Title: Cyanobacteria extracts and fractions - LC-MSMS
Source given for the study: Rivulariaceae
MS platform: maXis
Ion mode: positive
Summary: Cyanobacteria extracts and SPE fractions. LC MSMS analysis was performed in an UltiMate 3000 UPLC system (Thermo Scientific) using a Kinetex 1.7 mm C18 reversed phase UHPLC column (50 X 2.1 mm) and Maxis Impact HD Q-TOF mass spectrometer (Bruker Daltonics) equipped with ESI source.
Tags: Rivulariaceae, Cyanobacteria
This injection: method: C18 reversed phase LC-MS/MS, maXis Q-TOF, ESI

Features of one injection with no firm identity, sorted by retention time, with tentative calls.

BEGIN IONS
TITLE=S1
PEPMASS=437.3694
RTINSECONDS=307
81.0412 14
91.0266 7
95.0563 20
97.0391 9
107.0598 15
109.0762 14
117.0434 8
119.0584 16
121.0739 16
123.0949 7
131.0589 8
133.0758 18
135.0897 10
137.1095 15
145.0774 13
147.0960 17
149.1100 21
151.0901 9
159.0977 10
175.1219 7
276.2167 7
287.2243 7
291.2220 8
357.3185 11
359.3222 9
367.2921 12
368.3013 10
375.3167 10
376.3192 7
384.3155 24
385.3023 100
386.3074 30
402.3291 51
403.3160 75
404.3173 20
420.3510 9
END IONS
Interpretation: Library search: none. Formula: undetermined. Precursor loses H2O + NH3 to 402.3291. Small ions: 109.0762 C6H9N2+.

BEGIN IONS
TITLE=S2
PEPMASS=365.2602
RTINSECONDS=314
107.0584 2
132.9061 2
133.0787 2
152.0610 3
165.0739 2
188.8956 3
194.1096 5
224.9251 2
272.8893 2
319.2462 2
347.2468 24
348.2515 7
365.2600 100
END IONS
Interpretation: Ion formula probably C24H33N2O+. A better scan would help confirm this. Estimated probability 0.69.
Peaks:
- 347.2468 = C24H31N2+ (H2O lost)
- 365.2600 = C24H33N2O+ (precursor)

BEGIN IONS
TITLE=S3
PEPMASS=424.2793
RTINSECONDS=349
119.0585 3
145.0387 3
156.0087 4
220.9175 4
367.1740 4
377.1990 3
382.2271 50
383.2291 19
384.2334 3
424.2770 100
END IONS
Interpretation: Ion formula probably C29H34N3+. Estimated probability 0.68.
Chance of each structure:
- Cc1cc(-c2ccccc2)cc(C)c1-n1nc(C)[n+](C(C)C)c1-c1ccccc1C(C)C as [M]+ 12%
- CCC1C=CC2N(c3ccccc3C1CC)c1nc(-c3ccccc3)ccc1N2C(C)C as [M+H]+ 4%
- other 84%
Peaks:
- 382.2271 = C26H28N3+ (C3H6 lost)
- 424.2770 = C29H34N3+ (precursor)

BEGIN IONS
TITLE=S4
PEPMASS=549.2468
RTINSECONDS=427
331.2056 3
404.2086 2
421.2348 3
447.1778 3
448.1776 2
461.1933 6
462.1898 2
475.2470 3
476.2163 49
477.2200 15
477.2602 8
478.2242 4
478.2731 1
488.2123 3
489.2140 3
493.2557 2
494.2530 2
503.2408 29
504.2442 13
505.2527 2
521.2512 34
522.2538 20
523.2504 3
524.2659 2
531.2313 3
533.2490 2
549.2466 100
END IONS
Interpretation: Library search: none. Ranked ion formulas (unconfirmed): C27H37N2O10+ 0.20.
